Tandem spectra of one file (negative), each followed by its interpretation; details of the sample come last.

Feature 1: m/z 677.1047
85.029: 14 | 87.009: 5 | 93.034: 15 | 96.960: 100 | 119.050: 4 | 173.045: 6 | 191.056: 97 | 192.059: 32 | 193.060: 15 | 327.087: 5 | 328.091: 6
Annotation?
Low-mass fragments fit 93.034 C6H5O-, 85.029 C4H5O2-. Commonly read as 93.034 (phenolate), though other structures fit. Energy setting: 27.5.

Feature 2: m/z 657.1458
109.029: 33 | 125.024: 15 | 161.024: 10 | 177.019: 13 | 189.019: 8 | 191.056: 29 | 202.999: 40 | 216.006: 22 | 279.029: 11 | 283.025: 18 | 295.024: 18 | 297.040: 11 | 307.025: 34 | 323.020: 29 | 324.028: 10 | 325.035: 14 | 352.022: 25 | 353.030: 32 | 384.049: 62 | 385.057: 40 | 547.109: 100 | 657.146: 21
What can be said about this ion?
Ion formula probably C31H29O16-. Confidence 0.61. Energy setting: 27.5.
Annotated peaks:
  657.146 = C31H29O16- (precursor)
  547.109 = C25H23O14-
  385.057 = C19H13O9-
  384.049 = C19H12O9-•
  325.035 = C17H9O7-
  297.040 = C16H9O6-
  191.056 = C7H11O6-
  177.019 = C9H5O4-
  161.024 = C9H5O3-
  125.024 = C6H5O3-
  109.029 = C6H5O2-

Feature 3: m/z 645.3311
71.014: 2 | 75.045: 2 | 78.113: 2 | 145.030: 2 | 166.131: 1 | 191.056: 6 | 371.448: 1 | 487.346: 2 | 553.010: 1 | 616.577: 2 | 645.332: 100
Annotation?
Low-mass fragments fit 75.045 C3H7O2-, 71.014 C3H3O2-. Energy setting: 27.5.

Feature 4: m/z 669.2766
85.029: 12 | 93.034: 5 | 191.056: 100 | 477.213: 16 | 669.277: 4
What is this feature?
Ion formula probably C32H45O15-. Confidence 0.51. Energy setting: 27.5.
Annotated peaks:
  669.277 = C32H45O15- (precursor)
  477.213 = C25H33O9-
  191.056 = C7H11O6-
  93.034 = C6H5O-
  85.029 = C4H5O2-

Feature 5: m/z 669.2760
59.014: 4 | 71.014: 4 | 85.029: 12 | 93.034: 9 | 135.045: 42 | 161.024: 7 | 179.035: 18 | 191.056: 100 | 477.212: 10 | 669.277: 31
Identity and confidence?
Ion formula probably C32H45O15-. Confidence 0.51. Energy setting: 27.5.
Annotated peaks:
  669.277 = C32H45O15- (precursor)
  477.212 = C25H33O9-
  191.056 = C7H11O6-
  179.035 = C9H7O4-
  161.024 = C9H5O3-
  135.045 = C8H7O2-
  93.034 = C6H5O-
  85.029 = C4H5O2-
  71.014 = C3H3O2-
  59.014 = C2H3O2-

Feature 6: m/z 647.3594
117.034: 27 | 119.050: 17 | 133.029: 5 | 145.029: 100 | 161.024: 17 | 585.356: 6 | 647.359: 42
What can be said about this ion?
Ion formula probably C39H51O8-. Confidence 0.67. Energy setting: 27.5.
Annotated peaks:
  647.359 = C39H51O8- (precursor)
  161.024 = C9H5O3-
  145.029 = C9H5O2-
  133.029 = C8H5O2-
  119.050 = C8H7O-
  117.034 = C8H5O-

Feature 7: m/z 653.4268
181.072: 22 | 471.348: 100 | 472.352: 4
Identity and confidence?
Candidate ion formulas, none certain: C36H61O10-, score 0.67; C37H57N4O6-, score 0.28. If C36H61O10-: peaks explained: 471.348 C30H47O4-, 181.072 C6H13O6-. Energy setting: 27.5.

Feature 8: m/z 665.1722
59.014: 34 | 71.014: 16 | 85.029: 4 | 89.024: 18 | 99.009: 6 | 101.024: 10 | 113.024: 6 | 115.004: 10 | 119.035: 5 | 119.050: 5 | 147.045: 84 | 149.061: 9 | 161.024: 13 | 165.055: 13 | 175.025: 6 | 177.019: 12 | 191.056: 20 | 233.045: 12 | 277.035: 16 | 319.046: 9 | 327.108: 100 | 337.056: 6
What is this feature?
Candidate ion formulas, none certain: C30H33O17-, score 0.71. Top candidate: [M-H]- of C30H34O17. If C30H33O17-: peaks explained: 337.056 C15H13O9-, 327.108 C15H19O8-, 319.046 C15H11O8-, 277.035 C13H9O7-, 233.045 C12H9O5-, 191.056 C7H11O6-, 177.019 C9H5O4-, 175.025 C6H7O6-, 165.055 C9H9O3-, 161.024 C9H5O3-, 149.061 C9H9O2-, 147.045 C9H7O2-, 119.050 C8H7O-, 119.035 C4H7O4-, 115.004 C4H3O4-, 113.024 C5H5O3-, 101.024 C4H5O3-, 99.009 C4H3O3-, 89.024 C3H5O3-, 85.029 C4H5O2-, 71.014 C3H3O2-, 59.014 C2H3O2-. Energy setting: 27.5.

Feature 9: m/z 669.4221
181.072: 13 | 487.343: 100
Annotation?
Candidate ion formulas, none certain: C37H57N4O7-, score 0.27. Energy setting: 27.5.

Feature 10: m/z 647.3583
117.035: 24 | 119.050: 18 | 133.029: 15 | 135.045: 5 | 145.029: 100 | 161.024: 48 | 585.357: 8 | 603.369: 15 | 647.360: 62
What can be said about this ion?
C39H51O8-; most likely C39H52O8 as [M-H]-. No structure assigned. Confidence 0.90. Energy setting: 27.5.
Annotated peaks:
  647.360 = C39H51O8- (precursor)
  603.369 = C38H51O6-
  585.357 = C38H49O5-
  161.024 = C9H5O3-
  145.029 = C9H5O2-
  135.045 = C8H7O2-
  133.029 = C8H5O2-
  119.050 = C8H7O-
  117.035 = C8H5O-

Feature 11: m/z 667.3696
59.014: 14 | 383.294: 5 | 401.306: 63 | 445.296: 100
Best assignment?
Low-mass fragments fit 59.014 C2H3O2-. Candidate ion formulas, none certain: C36H51N4O8-, score 0.18. Energy setting: 27.5.

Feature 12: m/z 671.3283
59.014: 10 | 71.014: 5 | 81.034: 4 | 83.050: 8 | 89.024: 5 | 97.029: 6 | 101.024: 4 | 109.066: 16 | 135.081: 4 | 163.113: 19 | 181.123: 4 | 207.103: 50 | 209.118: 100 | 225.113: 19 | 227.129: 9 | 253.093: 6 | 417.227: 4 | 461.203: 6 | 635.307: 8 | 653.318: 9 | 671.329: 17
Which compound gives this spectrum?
C33H51O14-; most likely C33H52O14 as [M-H]-. No structure assigned. Confidence 0.81. Energy setting: 27.5.
Annotated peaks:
  671.329 = C33H51O14- (precursor)
  653.318 = C33H49O13-
  635.307 = C33H47O12-
  461.203 = C21H33O11-
  417.227 = C24H33O6-
  253.093 = C9H17O8-
  227.129 = C12H19O4-
  225.113 = C12H17O4-
  209.118 = C12H17O3-
  207.103 = C12H15O3-
  181.123 = C11H17O2-
  163.113 = C11H15O-
  135.081 = C9H11O-
  109.066 = C7H9O-
  101.024 = C4H5O3-
  97.029 = C5H5O2-
  89.024 = C3H5O3-
  83.050 = C5H7O-
  81.034 = C5H5O-
  71.014 = C3H3O2-
  59.014 = C2H3O2-

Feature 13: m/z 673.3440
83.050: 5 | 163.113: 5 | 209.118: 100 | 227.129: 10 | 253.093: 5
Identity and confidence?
Likely the lipid MGDG 24:4;O4 (C33H54O14, [M-H]-). Confidence 0.75. Energy setting: 27.5.
Annotated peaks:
  253.093 = C9H17O8-
  227.129 = C12H19O4-
  209.118 = C12H17O3-
  163.113 = C11H15O-
  83.050 = C5H7O-

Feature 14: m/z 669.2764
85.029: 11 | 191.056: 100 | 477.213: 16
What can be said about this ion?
Ion formula probably C32H45O15-. Confidence 0.51. Energy setting: 27.5.
Annotated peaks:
  477.213 = C25H33O9-
  191.056 = C7H11O6-
  85.029 = C4H5O2-

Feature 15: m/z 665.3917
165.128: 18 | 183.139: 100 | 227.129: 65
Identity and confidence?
Low-mass fragments fit 165.128 C11H17O-. Candidate ion formulas, none certain: C36H57O11-, score 0.24. Energy setting: 27.5.

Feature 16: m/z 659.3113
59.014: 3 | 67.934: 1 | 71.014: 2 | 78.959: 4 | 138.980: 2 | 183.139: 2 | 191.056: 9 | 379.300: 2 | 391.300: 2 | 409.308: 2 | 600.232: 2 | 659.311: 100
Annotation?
Low-mass fragments fit 71.014 C3H3O2-, 59.014 C2H3O2-. Candidate ion formulas, none certain: C32H53O10P2-, score 0.46. Energy setting: 27.5.

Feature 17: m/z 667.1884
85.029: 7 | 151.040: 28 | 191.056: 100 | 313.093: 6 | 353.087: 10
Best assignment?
Candidate ion formulas, none certain: C30H35O17-, score 0.59. Top candidate: [M-H]- of C30H36O17. If C30H35O17-: fragments: 353.087 C16H17O9-, 313.093 C14H17O8-, 191.056 C7H11O6-, 151.040 C8H7O3-, 85.029 C4H5O2-. Energy setting: 27.5.

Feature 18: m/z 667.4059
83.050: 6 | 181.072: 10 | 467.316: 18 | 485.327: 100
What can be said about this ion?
Low-mass fragments fit 83.050 C5H7O-. Candidate ion formulas, none certain: C37H55N4O7-, score 0.22. Energy setting: 27.5.

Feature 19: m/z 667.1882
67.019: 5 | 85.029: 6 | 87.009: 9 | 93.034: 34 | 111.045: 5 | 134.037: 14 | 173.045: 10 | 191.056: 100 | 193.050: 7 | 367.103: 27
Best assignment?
Candidate ion formulas, none certain: C30H35O17-, score 0.61. Top candidate: [M-H]- of C30H36O17. If C30H35O17-: fragments: 367.103 C17H19O9-, 193.050 C10H9O4-, 191.056 C7H11O6-, 173.045 C7H9O5-, 111.045 C6H7O2-, 93.034 C6H5O-, 87.009 C3H3O3-, 85.029 C4H5O2-, 67.019 C4H3O-. Energy setting: 27.5.

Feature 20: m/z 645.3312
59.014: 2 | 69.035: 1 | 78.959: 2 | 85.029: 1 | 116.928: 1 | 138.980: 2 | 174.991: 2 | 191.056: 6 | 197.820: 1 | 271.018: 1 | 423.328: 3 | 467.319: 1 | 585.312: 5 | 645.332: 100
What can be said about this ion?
Neutral losses: C2H4O2 to 585.312. Low-mass fragments fit 85.029 C4H5O2-, 69.035 C4H5O-, 59.014 C2H3O2-. Energy setting: 27.5.

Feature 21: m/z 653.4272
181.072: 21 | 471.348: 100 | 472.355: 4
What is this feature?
Candidate ion formulas, none certain: C36H61O10-, score 0.35; C37H57N4O6-, score 0.11. Energy setting: 27.5.

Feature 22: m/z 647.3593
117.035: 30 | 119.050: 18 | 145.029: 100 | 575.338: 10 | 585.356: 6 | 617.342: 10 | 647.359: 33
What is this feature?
Ion formula probably C39H51O8-. Confidence 0.67. Energy setting: 27.5.
Annotated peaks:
  647.359 = C39H51O8- (precursor)
  585.356 = C38H49O5-
  575.338 = C36H47O6-
  145.029 = C9H5O2-
  119.050 = C8H7O-
  117.035 = C8H5O-

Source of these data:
Study organism: Nerium oleander
Mass spectrometer: Q Exactive
Data set: Reference metabolome of Nerium oleander, several tissues, redundant spectra removed
